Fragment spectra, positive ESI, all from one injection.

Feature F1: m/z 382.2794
strong (>30%): 382.280 [C18H40NO7+ (precursor)] 89.060 [C4H9O2+] 173.081 [C8H13O4+] 133.086 103.076 [C5H11O2+] 155.070 217.110 365.170 273.064
medium (5-30%): 87.045 [C4H7O2+] 174.084 147.103 [C10H13N+•] 218.114 111.044 [C6H7O2+] 291.075 129.091 [C7H13O2+] 163.030 219.115 101.061 [C5H9O2+] 175.088 177.115 [C11H15NO+•] 193.100 85.065 [C5H9O+] 366.173 156.076 149.073 237.087 129.055 [C6H9O3+]
ID: Tentative composition C18H40NO7+. Another ion of the same compound would help confirm this. Eluted at 196 s.

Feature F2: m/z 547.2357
strong (>30%): 547.236 [C23H40NaO13+ (precursor)]
medium (5-30%): 103.076 [C5H11O2+] 89.060 [C4H9O2+] 147.101 [C7H15O3+] 133.086
weak (<5%): 177.112 [C8H17O4+] 87.045 [C4H7O2+] 473.200 191.128 [C9H19O4+] 239.149 [C10H23O6+] 195.126 221.141 193.099 297.195 131.072 253.168 283.179
ID: Likely formula C23H40O13 ([M+Na]+, ion C23H40NaO13+). Another ion of the same compound would help confirm this. Eluted at 197 s.

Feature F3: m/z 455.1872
strong (>30%): 455.188 [C20H32NaO10+ (precursor)]
medium (5-30%): 89.060 [C4H9O2+] 133.086 103.076 [C5H11O2+]
weak (<5%): 117.091 [C6H13O2+] 113.060 [C6H9O2+] 155.070 87.045 [C4H7O2+] 177.112 [C8H17O4+] 173.081 [C8H13O4+] 219.076 147.102 [C7H15O3+] 217.110 86.098 99.046 [C5H7O2+] 131.072 [C6H11O3+] 261.137 338.136 193.099 245.106 175.099
ID: [2M+Na]+ of C10H16O5; best candidate, uncertain: Lactone G (AA-DEG), O=C1CCCCC(=O)OCCOCCO1. Another ion of the same compound would help confirm this. Eluted at 197 s.

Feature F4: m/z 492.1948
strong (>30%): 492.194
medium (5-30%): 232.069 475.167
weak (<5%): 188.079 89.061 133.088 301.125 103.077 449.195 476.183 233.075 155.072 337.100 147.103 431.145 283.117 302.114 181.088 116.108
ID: Precursor loses NH3 to 475.167. Small ions: 103.077 C5H11O2+, 89.061 C4H9O2+. Possible markers: 89.061 (polyethylene glycol unit). Candidate ion formulas, none certain: C21H31N3NaO9+ (90% of fragment height). Eluted at 198 s.

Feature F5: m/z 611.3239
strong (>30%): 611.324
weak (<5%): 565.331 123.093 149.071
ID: Ion formula C26H52NaO14+; adduct and structure open. Another ion of the same compound would help confirm this. Eluted at 198 s.

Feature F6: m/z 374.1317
strong (>30%): 374.132 [C16H21N3NaO6+ (precursor)]
medium (5-30%): 303.095 [C13H16N2NaO5+] 243.070 232.069 [C9H11N3NaO3+] 359.121
weak (<5%): 357.112 188.082 [C10H10N3O+] 89.061 [C4H9O2+] 103.077 [C5H11O2+] 155.072 348.147 123.093 [C7H11N2+] 274.158 133.088 202.109 [C9H16NO4+] 149.072 [C8H9N2O+] 302.114 81.071 [C6H9+] 87.045 [C4H7O2+] 331.138 358.115 173.082 [C8H13O4+] 183.215 111.045 [C6H7O2+] 364.353 93.868 345.127 123.118 [C9H15+]
ID: Tentative composition C16H21N3NaO6+. Eluted at 198 s.

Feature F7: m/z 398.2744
strong (>30%): 103.076 [C5H11O2+] 147.101 [C7H15O3+] 87.045 [C4H7O2+]
medium (5-30%): 129.091 [C7H13O2+] 89.060 [C4H9O2+] 85.065 [C5H9O+] 398.274 [C18H40NO8+ (precursor)] 133.086 173.117 [C9H17O3+] 104.079 117.091 [C6H13O2+]
weak (<5%): 177.112 381.248 148.105 130.094
ID: [M+NH4]+ of C18H36O8; best candidate, uncertain: C=CCOCCOCCOCCOCCOCCOCCOCCOC. Likely class: Organooxygen compounds. Eluted at 198 s.
Chance of each structure for C18H36O8 [M+NH4]+: C=CCOCCOCCOCCOCCOCCOCCOCCOC (0.69) | not listed (0.31)

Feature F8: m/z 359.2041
strong (>30%): 359.204 [C16H32NaO7+ (precursor)]
medium (5-30%): 317.157 [C13H26NaO7+]
weak (<5%): 216.083 103.077 [C5H11O2+] 173.081 [C8H13O4+] 329.171 89.060 [C4H9O2+] 133.087 149.073 318.165 259.074 123.093 155.072 111.045 [C6H7O2+] 147.103 [C7H15O3+] 341.222 167.082 232.005
ID: Likely formula C16H32O7 ([M+Na]+, ion C16H32NaO7+). Likely class: Organooxygen compounds. Another ion of the same compound would help confirm this. Eluted at 199 s.

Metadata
Sample origin: Homo sapiens
Instrument: Q Exactive
Study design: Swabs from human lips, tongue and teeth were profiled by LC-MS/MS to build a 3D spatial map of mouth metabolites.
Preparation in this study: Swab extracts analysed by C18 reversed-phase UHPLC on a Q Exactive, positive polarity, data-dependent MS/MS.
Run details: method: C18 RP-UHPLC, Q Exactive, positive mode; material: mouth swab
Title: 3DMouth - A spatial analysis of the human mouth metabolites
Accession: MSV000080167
